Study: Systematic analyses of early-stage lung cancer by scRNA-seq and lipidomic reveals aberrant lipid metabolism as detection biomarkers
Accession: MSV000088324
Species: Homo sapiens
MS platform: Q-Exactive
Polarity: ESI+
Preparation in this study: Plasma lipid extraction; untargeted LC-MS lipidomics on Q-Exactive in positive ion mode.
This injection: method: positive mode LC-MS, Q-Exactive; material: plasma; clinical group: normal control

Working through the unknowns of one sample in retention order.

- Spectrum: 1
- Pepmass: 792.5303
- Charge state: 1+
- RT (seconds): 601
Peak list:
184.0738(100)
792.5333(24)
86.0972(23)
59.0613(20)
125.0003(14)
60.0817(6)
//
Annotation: Fragments with one fitting formula: 86.0972 C5H12N+, 60.0817 C3H10N+, 59.0613 C2H7N2+.

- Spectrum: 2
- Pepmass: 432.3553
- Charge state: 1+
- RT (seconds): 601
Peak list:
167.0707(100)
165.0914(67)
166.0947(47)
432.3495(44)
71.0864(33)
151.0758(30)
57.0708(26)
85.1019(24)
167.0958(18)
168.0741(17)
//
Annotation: Fragments with one fitting formula: 85.1019 C6H13+, 71.0864 C5H11+, 57.0708 C4H9+.

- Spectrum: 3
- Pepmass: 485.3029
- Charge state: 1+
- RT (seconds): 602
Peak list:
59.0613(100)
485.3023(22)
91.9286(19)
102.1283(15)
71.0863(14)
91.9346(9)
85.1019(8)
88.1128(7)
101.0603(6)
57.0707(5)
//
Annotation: Fragments with one fitting formula: 102.1283 C6H16N+, 88.1128 C5H14N+, 85.1019 C6H13+, 71.0863 C5H11+, 59.0613 C2H7N2+, 57.0707 C4H9+. Ranked ion formulas (unconfirmed): C28H41N2O5+ (66% of fragment height).

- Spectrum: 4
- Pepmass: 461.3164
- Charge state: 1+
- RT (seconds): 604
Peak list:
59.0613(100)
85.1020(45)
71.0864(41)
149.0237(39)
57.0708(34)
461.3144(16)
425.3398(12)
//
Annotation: Neutral losses: HCl to 425.3398. Fragments with one fitting formula: 85.1020 C6H13+, 71.0864 C5H11+, 59.0613 C2H7N2+, 57.0708 C4H9+.

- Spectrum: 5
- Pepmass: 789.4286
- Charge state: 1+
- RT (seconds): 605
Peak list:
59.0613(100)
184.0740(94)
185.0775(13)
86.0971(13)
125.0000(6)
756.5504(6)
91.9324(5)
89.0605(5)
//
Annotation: Fragments with one fitting formula: 86.0971 C5H12N+, 59.0613 C2H7N2+.

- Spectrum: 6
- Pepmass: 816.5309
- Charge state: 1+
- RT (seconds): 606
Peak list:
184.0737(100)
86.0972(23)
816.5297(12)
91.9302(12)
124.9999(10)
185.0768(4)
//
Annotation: Tentative composition C41H80NNaO11P+. This ion alone may not settle the call. Confidence 0.58.
Peak assignments: 86.0972 C5H12N+

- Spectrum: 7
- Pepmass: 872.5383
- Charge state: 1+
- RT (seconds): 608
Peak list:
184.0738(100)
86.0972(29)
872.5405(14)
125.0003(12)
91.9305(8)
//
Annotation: Tentative composition C47H80NNaO10P+. This ion alone may not settle the call. Confidence 0.82.
Peak assignments: 872.5405 C47H80NNaO10P+ precursor; 86.0972 C5H12N+

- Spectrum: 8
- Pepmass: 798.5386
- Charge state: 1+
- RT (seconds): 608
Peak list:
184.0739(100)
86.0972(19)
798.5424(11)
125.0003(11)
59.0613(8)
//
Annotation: Fragments with one fitting formula: 86.0972 C5H12N+, 59.0613 C2H7N2+.

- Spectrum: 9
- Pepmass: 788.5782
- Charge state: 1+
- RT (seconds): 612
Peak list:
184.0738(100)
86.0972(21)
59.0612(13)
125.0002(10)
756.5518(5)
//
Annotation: Tentative composition C43H83NO9P+.
Peak assignments: 184.0738 C5H15NO4P+; 125.0002 C2H6O4P+; 86.0972 C5H12N+

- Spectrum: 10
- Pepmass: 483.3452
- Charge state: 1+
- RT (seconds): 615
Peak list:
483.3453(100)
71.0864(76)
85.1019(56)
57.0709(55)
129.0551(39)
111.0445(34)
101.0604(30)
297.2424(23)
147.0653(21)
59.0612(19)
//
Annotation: Tentatively 2-O-(8-methylnonyl) 1-O-undecyl benzene-1,2-dicarboxylate, CCCCCCCCCCCOC(=O)c1ccccc1C(=O)OCCCCCCCC(C)C or a related isomer (C29H48O4, [M+Na]+). This ion alone may not settle the call. Confidence 0.51.
Peak assignments: 483.3453 C29H48NaO4+ precursor; 147.0653 C6H11O4+; 129.0551 C6H9O3+; 111.0445 C6H7O2+; 101.0604 C5H9O2+; 85.1019 C6H13+; 71.0864 C5H11+; 57.0709 C4H9+

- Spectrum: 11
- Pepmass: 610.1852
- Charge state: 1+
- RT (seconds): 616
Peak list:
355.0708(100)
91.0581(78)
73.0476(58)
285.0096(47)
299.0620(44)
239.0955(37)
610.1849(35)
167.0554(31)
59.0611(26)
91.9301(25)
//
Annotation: Reads as siloxane background ion. Confidence 0.95.

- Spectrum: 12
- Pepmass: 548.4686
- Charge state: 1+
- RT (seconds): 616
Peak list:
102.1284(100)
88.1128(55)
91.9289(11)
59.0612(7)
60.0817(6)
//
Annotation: Fragments with one fitting formula: 102.1284 C6H16N+, 88.1128 C5H14N+, 60.0817 C3H10N+, 59.0612 C2H7N2+.

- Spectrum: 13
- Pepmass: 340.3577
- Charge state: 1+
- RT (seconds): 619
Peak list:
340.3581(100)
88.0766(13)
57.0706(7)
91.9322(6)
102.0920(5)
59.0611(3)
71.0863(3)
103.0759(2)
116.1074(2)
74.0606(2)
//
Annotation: Ion C22H46NO+, likely [M+H]+ of C22H45NO; structure open. Confidence 0.90.
Chance of each structure for C22H45NO [M+H]+: Docosanamide, CCCCCCCCCCCCCCCCCCCCCC(N)=O (0.18); 4-octadecylmorpholine, CCCCCCCCCCCCCCCCCCN1CCOCC1 (0.04); other (0.78)
Peak assignments: 340.3581 C22H46NO+ precursor; 116.1074 C6H14NO+; 102.0920 C5H12NO+; 88.0766 C4H10NO+; 74.0606 C3H8NO+; 71.0863 C5H11+; 57.0706 C4H9+

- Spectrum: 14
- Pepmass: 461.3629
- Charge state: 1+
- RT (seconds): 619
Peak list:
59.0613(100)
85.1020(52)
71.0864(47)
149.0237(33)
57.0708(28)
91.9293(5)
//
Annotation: Ion formula C29H49O4+; adduct and structure open. Likely class: Benzene and substituted derivatives. Confidence 1.00.
Peak assignments: 149.0237 C8H5O3+; 85.1020 C6H13+; 71.0864 C5H11+; 57.0708 C4H9+

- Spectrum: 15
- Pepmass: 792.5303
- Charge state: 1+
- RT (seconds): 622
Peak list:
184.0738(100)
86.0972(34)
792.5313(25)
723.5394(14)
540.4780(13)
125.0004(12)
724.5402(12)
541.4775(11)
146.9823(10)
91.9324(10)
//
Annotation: Fragments with one fitting formula: 86.0972 C5H12N+.

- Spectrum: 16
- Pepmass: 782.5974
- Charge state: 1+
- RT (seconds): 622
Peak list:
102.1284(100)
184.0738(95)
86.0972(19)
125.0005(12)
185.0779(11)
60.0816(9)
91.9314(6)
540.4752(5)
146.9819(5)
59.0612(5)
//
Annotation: Fragments with one fitting formula: 102.1284 C6H16N+, 86.0972 C5H12N+, 60.0816 C3H10N+.

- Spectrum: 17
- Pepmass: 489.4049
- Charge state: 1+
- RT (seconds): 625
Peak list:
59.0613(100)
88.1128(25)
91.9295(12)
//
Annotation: Ranked ion formulas (unconfirmed): C30H53N2O3+ (84% of fragment height). If right, neutral C30H52N2O3, [M+H]+. Under C30H53N2O3+: peaks explained: 88.1128 C5H14N+, 59.0613 C2H7N2+.

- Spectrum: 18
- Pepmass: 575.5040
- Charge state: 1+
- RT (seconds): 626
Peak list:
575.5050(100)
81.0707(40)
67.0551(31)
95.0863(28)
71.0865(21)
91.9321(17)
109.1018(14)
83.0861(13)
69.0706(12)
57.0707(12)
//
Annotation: Tentative composition C37H67O4+. This spectrum alone may not be enough to confirm it. Confidence 0.64.
Peak assignments: 575.5050 C37H67O4+ precursor; 109.1018 C8H13+; 95.0863 C7H11+; 83.0861 C6H11+; 81.0707 C6H9+; 71.0865 C5H11+; 69.0706 C5H9+; 67.0551 C5H7+; 57.0707 C4H9+

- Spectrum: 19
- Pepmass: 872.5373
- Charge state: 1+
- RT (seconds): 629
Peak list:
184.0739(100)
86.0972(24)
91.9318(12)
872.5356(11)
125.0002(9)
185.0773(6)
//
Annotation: Tentative composition C47H80NNaO10P+. This ion alone may not settle the call. Confidence 0.85.
Peak assignments: 86.0972 C5H12N+

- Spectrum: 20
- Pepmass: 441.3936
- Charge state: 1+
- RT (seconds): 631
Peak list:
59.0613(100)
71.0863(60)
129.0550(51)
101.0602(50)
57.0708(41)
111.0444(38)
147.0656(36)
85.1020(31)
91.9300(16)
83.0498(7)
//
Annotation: Ion C27H53O4+, likely [M+H]+ of C27H52O4; structure open. Likely class: Fatty Acyls. Confidence 0.90.
Chance of each structure for C27H52O4 [M+H]+: CCCCCCCCCCCCCOC(=O)CCCCC(=O)OCCCCCCCC (in silico) (0.14); other (0.86)
Peak assignments: 147.0656 C6H11O4+; 129.0550 C6H9O3+; 111.0444 C6H7O2+; 101.0602 C5H9O2+; 85.1020 C6H13+; 83.0498 C5H7O+; 71.0863 C5H11+; 57.0708 C4H9+

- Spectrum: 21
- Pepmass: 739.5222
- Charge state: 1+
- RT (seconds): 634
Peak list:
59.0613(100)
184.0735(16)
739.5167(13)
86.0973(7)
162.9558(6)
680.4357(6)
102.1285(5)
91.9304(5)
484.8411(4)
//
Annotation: Tentative composition C44H71N2O7+. This ion alone may not settle the call. Confidence 0.51.
Peak assignments: 102.1285 C6H16N+; 86.0973 C5H12N+; 59.0613 C2H7N2+

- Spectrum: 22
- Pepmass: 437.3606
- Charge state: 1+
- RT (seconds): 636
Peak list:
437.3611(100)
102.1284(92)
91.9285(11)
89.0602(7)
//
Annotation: Fragments with one fitting formula: 102.1284 C6H16N+, 89.0602 C4H9O2+.

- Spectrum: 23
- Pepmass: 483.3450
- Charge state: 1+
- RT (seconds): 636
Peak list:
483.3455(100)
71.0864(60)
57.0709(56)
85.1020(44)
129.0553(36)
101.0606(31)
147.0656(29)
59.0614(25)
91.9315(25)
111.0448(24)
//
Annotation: Tentatively 2-O-(8-methylnonyl) 1-O-undecyl benzene-1,2-dicarboxylate, CCCCCCCCCCCOC(=O)c1ccccc1C(=O)OCCCCCCCC(C)C or a related isomer (C29H48O4, [M+Na]+). This ion alone may not settle the call. Confidence 0.51.
Peak assignments: 483.3455 C29H48NaO4+ precursor; 147.0656 C6H11O4+; 129.0553 C6H9O3+; 111.0448 C6H7O2+; 101.0606 C5H9O2+; 85.1020 C6H13+; 71.0864 C5H11+; 57.0709 C4H9+

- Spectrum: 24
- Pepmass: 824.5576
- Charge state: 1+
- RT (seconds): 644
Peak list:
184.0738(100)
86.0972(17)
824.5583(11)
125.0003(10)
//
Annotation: Likely the lipid PC 36:2 (C44H84NO8P, [M+K]+). This ion alone may not settle the call. Confidence 0.71.
Peak assignments: 824.5583 C44H84KNO8P+ precursor; 86.0972 C5H12N+

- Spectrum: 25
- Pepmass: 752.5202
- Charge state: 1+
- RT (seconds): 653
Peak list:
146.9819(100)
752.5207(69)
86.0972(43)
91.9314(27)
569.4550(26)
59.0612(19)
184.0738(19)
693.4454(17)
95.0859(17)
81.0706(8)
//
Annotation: Ion C40H76NNaO8P+, likely [M+Na]+ of C40H76NO8P; structure open. Likely class: Glycerophospholipids. Confidence 0.87.
Peak assignments: 752.5207 C40H76NNaO8P+ precursor; 693.4454 C37H67NaO8P+ loss of C3H9N; 146.9819 C2H5NaO4P+; 95.0859 C7H11+; 86.0972 C5H12N+; 81.0706 C6H9+

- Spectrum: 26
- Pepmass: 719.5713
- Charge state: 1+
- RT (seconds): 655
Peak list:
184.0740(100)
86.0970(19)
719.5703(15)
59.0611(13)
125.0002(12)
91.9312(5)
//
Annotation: Ion C39H80N2O7P+, likely [M+H]+ of C39H79N2O7P; structure open. Confidence 0.85.
Peak assignments: 719.5703 C39H80N2O7P+ precursor; 184.0740 C5H15NO4P+; 86.0970 C5H12N+; 59.0611 C2H7N2+

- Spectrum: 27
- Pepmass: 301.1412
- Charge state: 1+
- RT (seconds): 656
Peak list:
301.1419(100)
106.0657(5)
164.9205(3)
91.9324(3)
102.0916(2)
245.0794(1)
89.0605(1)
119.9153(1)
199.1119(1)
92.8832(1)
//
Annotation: Neutral losses: C4H8 to 245.0794. Fragments with one fitting formula: 106.0657 C7H8N+, 89.0605 C4H9O2+.

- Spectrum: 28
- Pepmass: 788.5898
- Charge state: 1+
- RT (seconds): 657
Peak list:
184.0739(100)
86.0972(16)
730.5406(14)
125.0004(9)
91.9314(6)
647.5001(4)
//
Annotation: Tentative composition C42H83N3O8P+. Confidence 0.67.
Peak assignments: 730.5406 C40H77NO8P+ loss of C2H6N2; 647.5001 C36H72O7P+; 125.0004 C2H6O4P+; 86.0972 C5H12N+

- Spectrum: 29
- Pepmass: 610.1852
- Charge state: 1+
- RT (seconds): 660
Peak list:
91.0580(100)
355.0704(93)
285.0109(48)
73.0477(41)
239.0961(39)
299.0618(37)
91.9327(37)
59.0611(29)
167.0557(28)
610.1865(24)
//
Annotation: Reads as siloxane background ion. Confidence 0.95.

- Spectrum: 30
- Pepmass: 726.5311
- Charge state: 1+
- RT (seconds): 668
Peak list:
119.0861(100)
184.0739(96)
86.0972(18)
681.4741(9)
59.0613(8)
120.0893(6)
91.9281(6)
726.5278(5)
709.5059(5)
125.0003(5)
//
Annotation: Fragments with one fitting formula: 119.0861 C9H11+, 86.0972 C5H12N+, 59.0613 C2H7N2+.

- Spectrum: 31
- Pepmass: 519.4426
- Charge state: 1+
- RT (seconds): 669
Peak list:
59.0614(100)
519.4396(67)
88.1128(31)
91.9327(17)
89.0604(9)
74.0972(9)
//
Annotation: Ion formula C31H60NaO4+; adduct and structure open. This ion alone may not settle the call. Some main peaks are unassigned, so the spectrum may be mixed.

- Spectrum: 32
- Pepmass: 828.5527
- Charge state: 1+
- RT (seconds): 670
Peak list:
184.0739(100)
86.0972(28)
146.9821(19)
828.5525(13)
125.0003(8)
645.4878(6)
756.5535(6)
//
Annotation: Tentative composition C46H80NNaO8P+. Likely class: Glycerophospholipids. Confidence 0.85.
Peak assignments: 828.5525 C46H80NNaO8P+ precursor; 146.9821 C2H5NaO4P+; 86.0972 C5H12N+

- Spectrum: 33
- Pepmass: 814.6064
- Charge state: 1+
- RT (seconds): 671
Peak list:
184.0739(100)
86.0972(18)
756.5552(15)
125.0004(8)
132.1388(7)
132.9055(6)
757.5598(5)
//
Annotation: Fragments with one fitting formula: 132.1388 C7H18NO+, 86.0972 C5H12N+.

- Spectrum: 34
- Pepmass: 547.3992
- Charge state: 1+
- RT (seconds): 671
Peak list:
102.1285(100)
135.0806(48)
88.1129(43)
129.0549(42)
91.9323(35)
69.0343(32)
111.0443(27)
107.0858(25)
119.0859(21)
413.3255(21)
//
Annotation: Fragments with one fitting formula: 119.0859 C9H11+, 107.0858 C8H11+, 102.1285 C6H16N+, 88.1129 C5H14N+.
